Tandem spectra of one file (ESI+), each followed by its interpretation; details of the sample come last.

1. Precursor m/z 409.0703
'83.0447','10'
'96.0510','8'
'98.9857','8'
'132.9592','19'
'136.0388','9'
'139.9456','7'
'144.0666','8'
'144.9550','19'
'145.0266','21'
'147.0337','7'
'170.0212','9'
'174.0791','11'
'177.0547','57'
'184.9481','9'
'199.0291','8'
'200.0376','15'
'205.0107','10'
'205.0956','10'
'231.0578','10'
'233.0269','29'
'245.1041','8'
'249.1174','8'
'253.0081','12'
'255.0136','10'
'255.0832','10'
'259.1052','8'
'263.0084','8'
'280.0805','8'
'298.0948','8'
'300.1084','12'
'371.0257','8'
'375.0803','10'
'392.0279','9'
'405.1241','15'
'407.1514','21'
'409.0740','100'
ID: The ion is C16H18NaO11+. This scan alone may not settle the call. RT = 1.2 min

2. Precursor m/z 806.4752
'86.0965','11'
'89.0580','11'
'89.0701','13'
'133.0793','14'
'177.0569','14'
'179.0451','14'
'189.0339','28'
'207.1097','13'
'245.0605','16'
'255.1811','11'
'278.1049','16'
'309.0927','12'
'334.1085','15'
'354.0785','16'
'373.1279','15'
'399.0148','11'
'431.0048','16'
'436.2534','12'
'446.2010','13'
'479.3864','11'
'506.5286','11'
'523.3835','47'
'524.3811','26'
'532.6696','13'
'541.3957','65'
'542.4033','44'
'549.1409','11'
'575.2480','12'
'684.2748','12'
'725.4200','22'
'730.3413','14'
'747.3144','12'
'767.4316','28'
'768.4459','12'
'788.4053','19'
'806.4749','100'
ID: Low-mass fragments fit 89.0701 C3H9N2O+, 89.0580 C4H9O2+, 86.0965 C5H12N+. Often a marker: 89.0580 (polyethylene glycol unit), 86.0965 (leucine or isoleucine immonium); isomers are possible. RT = 4.5 min

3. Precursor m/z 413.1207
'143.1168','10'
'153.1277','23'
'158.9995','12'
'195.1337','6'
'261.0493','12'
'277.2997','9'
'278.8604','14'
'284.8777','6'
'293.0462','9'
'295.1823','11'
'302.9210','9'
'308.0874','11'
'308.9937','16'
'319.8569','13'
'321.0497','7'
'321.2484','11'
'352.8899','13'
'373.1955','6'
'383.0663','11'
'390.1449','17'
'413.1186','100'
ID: Tentative composition C20H22NaO8+. Another ion of the same compound would help confirm this. RT = 5.1 min

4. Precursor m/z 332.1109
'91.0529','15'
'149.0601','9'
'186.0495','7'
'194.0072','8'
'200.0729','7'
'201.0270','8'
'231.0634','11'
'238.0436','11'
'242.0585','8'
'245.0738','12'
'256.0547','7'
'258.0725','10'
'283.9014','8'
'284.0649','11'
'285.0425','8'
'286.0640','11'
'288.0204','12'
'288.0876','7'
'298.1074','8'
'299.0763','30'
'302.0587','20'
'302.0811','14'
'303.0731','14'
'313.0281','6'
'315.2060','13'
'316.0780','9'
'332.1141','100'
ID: Tentative composition C17H18NO6+. This scan alone may not settle the call. RT = 5.5 min

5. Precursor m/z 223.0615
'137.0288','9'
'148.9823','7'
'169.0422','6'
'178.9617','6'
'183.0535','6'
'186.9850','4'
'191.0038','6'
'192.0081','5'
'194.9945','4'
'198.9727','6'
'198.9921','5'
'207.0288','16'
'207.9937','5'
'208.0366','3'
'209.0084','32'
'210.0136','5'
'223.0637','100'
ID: Reads as siloxane background ion. This scan alone may not settle the call. Confidence 0.92. RT = 9.2 min

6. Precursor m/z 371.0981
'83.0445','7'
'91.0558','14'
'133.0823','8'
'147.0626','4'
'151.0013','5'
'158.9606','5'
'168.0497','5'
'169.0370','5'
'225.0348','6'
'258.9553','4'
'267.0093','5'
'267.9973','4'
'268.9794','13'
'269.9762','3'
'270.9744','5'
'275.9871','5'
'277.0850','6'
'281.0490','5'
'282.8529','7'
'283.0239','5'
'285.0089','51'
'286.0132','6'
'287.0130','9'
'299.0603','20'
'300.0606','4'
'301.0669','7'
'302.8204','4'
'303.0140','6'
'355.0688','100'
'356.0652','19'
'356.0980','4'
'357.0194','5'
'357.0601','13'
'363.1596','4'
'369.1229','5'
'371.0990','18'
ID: Reads as siloxane background ion. Confidence 0.95. RT = 11.5 min

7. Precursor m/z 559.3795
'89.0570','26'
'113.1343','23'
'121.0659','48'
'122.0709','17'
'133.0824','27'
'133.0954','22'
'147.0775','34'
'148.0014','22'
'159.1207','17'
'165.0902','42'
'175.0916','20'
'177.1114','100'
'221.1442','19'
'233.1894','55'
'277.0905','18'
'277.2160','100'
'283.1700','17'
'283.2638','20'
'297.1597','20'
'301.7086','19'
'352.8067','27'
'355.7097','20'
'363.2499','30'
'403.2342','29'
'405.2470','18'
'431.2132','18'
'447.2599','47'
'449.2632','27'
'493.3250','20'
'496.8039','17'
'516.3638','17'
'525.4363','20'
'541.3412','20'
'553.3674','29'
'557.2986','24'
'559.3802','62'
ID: Tentative composition C30H55O9+. This scan alone may not settle the call. RT = 12.9 min

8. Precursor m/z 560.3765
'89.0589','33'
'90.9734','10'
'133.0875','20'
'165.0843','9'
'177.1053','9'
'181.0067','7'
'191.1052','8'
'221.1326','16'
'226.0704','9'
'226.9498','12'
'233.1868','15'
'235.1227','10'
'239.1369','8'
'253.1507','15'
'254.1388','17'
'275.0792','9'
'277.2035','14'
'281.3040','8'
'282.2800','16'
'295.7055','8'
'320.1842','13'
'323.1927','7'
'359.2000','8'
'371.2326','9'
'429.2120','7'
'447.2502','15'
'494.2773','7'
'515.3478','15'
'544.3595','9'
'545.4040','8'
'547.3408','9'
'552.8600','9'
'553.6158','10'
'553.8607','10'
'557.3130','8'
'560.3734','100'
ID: Tentative composition C29H54NO9+. This spectrum alone may not be enough to confirm it. RT = 13.3 min

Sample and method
Organism: Citrus sinensis
MS platform: maXis 4G
Extract: ethanol (100%)
Material: leaf
Data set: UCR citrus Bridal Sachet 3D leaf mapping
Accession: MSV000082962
